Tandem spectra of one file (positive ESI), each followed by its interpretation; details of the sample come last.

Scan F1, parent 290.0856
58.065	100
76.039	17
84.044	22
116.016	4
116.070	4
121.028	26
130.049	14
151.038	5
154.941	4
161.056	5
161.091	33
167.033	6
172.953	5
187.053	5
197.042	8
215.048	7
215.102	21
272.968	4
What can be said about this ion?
Tentative composition C10H13N5NaO4+. Another ion of the same compound would help confirm this. (p = 0.79). It comes off at 0.3 min.

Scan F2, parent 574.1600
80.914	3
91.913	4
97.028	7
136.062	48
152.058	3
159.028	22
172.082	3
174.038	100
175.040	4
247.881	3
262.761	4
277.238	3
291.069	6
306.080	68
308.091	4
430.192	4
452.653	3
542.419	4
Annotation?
By mass alone: 136.062 C5H6N5+, 97.028 C5H5O2+. It comes off at 0.4 min.

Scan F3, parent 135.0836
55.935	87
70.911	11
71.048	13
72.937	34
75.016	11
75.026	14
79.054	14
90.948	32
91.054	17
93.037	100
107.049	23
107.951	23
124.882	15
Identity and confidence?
Losses from the precursor: C3H6 to 93.037. Assigned ions: 93.037 C3H9OS+, 75.026 C3H7S+. Likely formula C6H14OS ([M+H]+, ion C6H15OS+). Much of the strong signal is not assigned to this ion. It comes off at 1.7 min.

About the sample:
Source: Mus musculus
Acquired on: Q Exactive
Preparation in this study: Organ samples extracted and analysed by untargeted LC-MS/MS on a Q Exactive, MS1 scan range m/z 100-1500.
Sex: female
Title: ABX 3D Mouse Plates 22-28
